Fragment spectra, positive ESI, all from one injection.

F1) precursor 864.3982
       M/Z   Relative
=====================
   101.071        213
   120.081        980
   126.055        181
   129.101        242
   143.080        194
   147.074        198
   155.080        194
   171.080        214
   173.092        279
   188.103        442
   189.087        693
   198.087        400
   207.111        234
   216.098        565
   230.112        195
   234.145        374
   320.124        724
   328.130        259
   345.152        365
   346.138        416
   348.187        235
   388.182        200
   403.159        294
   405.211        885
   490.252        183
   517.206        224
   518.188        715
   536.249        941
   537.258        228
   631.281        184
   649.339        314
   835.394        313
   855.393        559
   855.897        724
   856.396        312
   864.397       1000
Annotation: Low-mass fragments fit 173.092 C7H13N2O3+, 126.055 C6H8NO2+, 120.081 C8H10N+, 101.071 C4H9N2O+. Possible markers: 120.081 (phenylalanine immonium). No confident formula. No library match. Elutes at 3.6 min.

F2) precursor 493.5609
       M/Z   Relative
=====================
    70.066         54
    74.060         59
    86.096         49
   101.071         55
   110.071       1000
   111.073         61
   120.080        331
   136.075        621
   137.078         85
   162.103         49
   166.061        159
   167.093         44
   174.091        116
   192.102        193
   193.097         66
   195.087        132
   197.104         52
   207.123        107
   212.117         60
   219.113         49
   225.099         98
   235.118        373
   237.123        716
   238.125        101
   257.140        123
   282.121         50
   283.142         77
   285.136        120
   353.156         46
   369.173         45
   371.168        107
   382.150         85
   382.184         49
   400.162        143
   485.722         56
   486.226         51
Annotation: Low-mass fragments fit 136.075 C8H10NO+, 120.080 C8H10N+, 110.071 C5H8N3+, 101.071 C4H9N2O+, 74.060 C3H8NO+, 70.066 C4H8N+. Possible markers: 136.075 (tyrosine immonium), 120.080 (phenylalanine immonium), 110.071 (histidine immonium). No confident formula. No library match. Elutes at 3.6 min.

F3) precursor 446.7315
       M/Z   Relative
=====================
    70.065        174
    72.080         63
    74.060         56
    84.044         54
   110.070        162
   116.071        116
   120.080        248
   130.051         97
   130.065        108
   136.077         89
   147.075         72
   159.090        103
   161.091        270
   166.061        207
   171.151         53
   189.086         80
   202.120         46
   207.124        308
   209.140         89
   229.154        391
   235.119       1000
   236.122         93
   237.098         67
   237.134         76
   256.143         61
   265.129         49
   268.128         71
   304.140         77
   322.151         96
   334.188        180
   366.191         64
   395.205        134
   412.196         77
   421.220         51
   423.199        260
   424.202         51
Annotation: Low-mass fragments fit 161.091 C6H13N2O3+, 130.065 C9H8N+, 116.071 C5H10NO2+, 110.070 C5H8N3+, 84.044 C4H6NO+, 74.060 C3H8NO+, 72.080 C4H10N+, 70.065 C4H8N+. Possible markers: 110.070 (histidine immonium), 70.065 (proline immonium). No confident formula. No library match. Elutes at 3.6 min.

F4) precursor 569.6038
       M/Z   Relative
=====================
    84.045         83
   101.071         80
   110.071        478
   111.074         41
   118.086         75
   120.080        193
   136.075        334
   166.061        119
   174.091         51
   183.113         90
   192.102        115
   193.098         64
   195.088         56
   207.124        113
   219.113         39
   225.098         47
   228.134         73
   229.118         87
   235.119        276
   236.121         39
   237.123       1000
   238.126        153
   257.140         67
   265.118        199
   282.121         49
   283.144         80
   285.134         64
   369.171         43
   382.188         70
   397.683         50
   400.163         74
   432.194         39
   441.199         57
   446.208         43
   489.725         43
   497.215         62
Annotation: Low-mass fragments fit 136.075 C8H10NO+, 120.080 C8H10N+, 118.086 C5H12NO2+, 110.071 C5H8N3+, 101.071 C4H9N2O+, 84.045 C4H6NO+. Possible markers: 136.075 (tyrosine immonium), 120.080 (phenylalanine immonium), 110.071 (histidine immonium). No confident formula. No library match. Elutes at 3.7 min.

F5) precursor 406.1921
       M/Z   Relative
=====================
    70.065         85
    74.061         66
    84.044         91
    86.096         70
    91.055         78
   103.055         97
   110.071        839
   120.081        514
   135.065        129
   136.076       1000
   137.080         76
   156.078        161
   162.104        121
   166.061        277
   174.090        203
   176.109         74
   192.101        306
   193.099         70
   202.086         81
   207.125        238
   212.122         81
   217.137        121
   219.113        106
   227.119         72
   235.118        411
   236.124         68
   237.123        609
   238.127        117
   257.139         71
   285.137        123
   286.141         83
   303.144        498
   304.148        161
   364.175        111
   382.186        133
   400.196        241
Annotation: Low-mass fragments fit 136.076 C8H10NO+, 135.065 C5H11O4+, 120.081 C8H10N+, 110.071 C5H8N3+, 86.096 C5H12N+, 84.044 C4H6NO+, 70.065 C4H8N+. Possible markers: 136.076 (tyrosine immonium), 120.081 (phenylalanine immonium), 110.071 (histidine immonium). No confident formula. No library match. Elutes at 3.7 min.

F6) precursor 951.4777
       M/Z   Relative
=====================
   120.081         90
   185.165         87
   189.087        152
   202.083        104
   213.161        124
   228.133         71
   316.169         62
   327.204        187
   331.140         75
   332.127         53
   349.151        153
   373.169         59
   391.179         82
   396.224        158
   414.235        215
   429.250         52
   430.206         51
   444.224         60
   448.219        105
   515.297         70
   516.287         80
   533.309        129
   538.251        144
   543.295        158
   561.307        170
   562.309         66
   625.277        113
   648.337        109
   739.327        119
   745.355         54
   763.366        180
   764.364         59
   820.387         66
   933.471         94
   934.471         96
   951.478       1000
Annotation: Ion formula probably C42H67N10O15+. Elutes at 3.7 min.
Annotated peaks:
120.081: C8H10N+
185.165: C10H21N2O+
202.083: C8H8N7+
228.133: C10H18N3O3+
327.204: C16H23N8+
430.206: C20H32NO9+
625.277: C22H41N8O13+
763.366: C39H51N6O10+
764.364: C31H54N7O15+
934.471: C42H66N10O14+•
951.478: C42H67N10O15+ precursor

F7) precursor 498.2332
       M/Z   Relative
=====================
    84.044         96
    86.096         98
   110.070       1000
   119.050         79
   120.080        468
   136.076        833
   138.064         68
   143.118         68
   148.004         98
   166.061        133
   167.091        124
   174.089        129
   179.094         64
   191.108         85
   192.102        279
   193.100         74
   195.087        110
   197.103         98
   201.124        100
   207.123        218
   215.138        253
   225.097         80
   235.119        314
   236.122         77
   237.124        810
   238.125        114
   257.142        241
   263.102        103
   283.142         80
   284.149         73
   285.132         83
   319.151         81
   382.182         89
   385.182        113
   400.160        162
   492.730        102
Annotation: Ion formula probably C23H33N5NaO6+. This ion alone may not settle the call. Elutes at 3.7 min.
Annotated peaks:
84.044: C4H6NO+
86.096: C5H12N+
110.070: C5H8N3+
119.050: C8H7O+
120.080: C8H10N+
136.076: C8H10NO+
143.118: C7H15N2O+
166.061: C7H8N3O2+
192.102: C11H14NO2+
195.087: C8H11N4O2+
197.103: C8H13N4O2+
215.138: C10H19N2O3+
235.119: C11H15N4O2+
263.102: C13H15N2O4+
319.151: C16H24NaO5+

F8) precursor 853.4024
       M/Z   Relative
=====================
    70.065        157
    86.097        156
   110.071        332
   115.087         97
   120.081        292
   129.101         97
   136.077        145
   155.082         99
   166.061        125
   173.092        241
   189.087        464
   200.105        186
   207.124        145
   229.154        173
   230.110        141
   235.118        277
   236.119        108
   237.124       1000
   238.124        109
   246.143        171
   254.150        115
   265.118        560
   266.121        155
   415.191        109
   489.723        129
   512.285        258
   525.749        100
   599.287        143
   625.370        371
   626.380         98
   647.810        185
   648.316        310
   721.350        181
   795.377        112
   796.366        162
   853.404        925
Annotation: Low-mass fragments fit 120.081 C8H10N+, 110.071 C5H8N3+, 86.097 C5H12N+, 70.065 C4H8N+. Possible markers: 120.081 (phenylalanine immonium), 110.071 (histidine immonium), 86.097 (leucine or isoleucine immonium). No confident formula. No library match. Elutes at 3.7 min.

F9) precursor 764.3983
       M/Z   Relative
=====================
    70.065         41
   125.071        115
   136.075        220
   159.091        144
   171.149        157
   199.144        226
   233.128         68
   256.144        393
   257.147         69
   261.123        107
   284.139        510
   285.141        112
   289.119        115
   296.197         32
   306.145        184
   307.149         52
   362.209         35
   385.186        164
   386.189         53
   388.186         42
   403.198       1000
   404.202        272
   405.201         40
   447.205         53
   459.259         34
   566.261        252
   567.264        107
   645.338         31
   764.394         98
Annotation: Likely CC(C)C(N)C(=O)NC(C(=O)NC(Cc1ccc(O)cc1)C(=O)N1CCCC1C(=O)NC(Cc1c[nH]c2ccccc12)C(=O)NC(C(=O)O)C(C)O)C(C)C or a close isomer (C39H53N7O9, [M+H]+). Elutes at 3.7 min.
Candidates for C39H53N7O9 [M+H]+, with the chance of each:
CC(C)C(N)C(=O)NC(C(=O)NC(Cc1ccc(O)cc1)C(=O)N1CCCC1C(=O)NC(Cc1c[nH]c2ccccc12)C(=O)NC(C(=O)O)C(C)O)C(C)C: 0.73
other: 0.27
Annotated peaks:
70.065: C4H8N+
125.071: C6H9N2O+
136.075: C8H10NO+
159.091: C10H11N2+
171.149: C9H19N2O+
199.144: C10H19N2O2+
233.128: C13H17N2O2+
256.144: C15H18N3O+
261.123: C14H17N2O3+
284.139: C16H18N3O2+
289.119: C16H13N6+
403.198: C20H27N4O5+
764.394: C39H54N7O9+ precursor

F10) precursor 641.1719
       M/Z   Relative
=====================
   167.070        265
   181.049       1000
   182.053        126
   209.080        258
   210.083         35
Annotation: Ion formula probably C28H33O17+. Elutes at 3.7 min.
Annotated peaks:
167.070: C9H11O3+
181.049: C9H9O4+
209.080: C11H13O4+

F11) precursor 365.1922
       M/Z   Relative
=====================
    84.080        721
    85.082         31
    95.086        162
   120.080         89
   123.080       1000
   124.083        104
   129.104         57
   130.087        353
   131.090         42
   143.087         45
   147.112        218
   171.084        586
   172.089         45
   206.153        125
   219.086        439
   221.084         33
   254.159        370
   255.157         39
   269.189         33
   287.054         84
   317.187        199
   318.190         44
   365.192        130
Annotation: Likely formula C16H32N2O3S2 ([M+H]+, ion C16H33N2O3S2+). Elutes at 3.9 min.
Candidates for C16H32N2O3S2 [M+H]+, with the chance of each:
CSCCC(CCCCC(=O)NCCCCC(N)C(=O)O)SC (in silico): 0.18
other: 0.82
Annotated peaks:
84.080: C5H10N+
95.086: C7H11+
120.080: C8H10N+
123.080: C8H11O+
130.087: C6H12NO2+
147.112: C6H15N2O2+
171.084: C9H15OS+
206.153: C13H20NO+
219.086: C10H19OS2+
365.192: C16H33N2O3S2+ precursor

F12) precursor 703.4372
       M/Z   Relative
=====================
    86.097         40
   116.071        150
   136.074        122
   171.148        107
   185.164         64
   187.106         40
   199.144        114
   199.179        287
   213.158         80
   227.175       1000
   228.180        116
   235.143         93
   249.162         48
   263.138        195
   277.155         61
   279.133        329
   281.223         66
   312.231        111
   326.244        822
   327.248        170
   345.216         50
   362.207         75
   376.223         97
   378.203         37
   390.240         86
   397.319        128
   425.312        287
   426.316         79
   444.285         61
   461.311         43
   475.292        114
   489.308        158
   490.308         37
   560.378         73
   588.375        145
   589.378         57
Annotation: Likely formula C36H58N6O8 ([M+H]+, ion C36H59N6O8+). Elutes at 3.9 min.
Candidates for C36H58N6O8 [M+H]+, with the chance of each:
CC(C)CC(N)C(=O)NC(CC(C)C)C(=O)NC(C(=O)NC(C(=O)NC(Cc1ccc(O)cc1)C(=O)N1CCCC1C(=O)O)C(C)C)C(C)C (in silico): 0.14
other: 0.86
Annotated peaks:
86.097: C5H12N+
116.071: C5H10NO2+
136.074: C6H8N4+•
171.148: C9H19N2O+
185.164: C10H21N2O+
199.144: C10H19N2O2+
199.179: C11H23N2O+
227.175: C12H23N2O2+
235.143: C13H19N2O2+
263.138: C14H19N2O3+
279.133: C14H19N2O4+
312.231: C21H30NO+
345.216: C20H29N2O3+
362.207: C19H28N3O4+
376.223: C20H30N3O4+
425.312: C22H41N4O4+
444.285: C25H38N3O4+
489.308: C28H43NO6+•
560.378: C30H50N5O5+

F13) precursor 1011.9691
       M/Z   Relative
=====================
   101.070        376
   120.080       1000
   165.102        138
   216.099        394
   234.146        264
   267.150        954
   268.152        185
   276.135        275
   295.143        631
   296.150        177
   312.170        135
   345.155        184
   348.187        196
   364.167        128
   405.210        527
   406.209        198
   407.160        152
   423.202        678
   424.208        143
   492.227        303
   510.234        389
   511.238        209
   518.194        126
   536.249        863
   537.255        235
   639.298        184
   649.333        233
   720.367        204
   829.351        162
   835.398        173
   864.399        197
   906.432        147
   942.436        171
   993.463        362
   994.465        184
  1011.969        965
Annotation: Low-mass fragments fit 165.102 C9H13N2O+, 101.070 C4H9N2O+. No confident formula. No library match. Elutes at 4.0 min.

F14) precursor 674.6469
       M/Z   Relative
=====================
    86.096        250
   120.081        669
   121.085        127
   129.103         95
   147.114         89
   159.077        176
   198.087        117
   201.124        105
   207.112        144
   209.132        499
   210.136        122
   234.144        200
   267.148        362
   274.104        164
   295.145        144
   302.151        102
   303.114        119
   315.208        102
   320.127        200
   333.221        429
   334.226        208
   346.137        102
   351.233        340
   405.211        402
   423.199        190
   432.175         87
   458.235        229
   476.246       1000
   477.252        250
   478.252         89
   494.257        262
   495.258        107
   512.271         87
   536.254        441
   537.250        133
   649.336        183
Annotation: Low-mass fragments fit 129.103 C6H13N2O+, 120.081 C8H10N+, 86.096 C5H12N+. Possible markers: 120.081 (phenylalanine immonium), 86.096 (leucine or isoleucine immonium). No confident formula. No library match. Elutes at 4.0 min.

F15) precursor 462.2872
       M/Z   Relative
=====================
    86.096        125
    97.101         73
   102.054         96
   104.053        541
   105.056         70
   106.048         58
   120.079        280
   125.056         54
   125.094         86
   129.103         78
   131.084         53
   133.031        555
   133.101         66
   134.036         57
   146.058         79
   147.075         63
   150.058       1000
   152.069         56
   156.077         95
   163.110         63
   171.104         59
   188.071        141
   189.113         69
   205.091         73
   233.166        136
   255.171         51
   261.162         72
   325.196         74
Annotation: Low-mass fragments fit 133.101 C10H13+, 102.054 C4H8NO2+, 97.101 C7H13+, 86.096 C5H12N+. No confident formula. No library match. Elutes at 4.0 min.

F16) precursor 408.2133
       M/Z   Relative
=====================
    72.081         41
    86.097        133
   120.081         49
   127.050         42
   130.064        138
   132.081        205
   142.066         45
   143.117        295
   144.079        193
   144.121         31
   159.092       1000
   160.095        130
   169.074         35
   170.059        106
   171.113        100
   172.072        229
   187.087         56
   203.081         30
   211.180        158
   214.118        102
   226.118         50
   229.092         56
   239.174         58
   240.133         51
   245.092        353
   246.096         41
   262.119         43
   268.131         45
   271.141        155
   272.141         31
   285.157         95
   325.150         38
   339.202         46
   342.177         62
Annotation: Ion formula probably C20H30N3O6+. This ion alone may not settle the call. Elutes at 4.0 min.
Annotated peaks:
72.081: C4H10N+
86.097: C5H12N+
120.081: C8H10N+
127.050: C5H7N2O2+
130.064: C9H8N+
132.081: C9H10N+
143.117: C7H15N2O+
159.092: C10H11N2+
170.059: C11H8NO+
171.113: C8H15N2O2+
172.072: C6H10N3O3+
211.180: C12H23N2O+
214.118: C9H16N3O3+
226.118: C10H16N3O3+
240.133: C11H18N3O3+
245.092: C13H13N2O3+
271.141: C13H21NO5+•

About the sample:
Species: Acinonyx jubatus
Acquired on: maXis
Material: feces
Health: healthy
Method: C18 positive ESI maXis
Data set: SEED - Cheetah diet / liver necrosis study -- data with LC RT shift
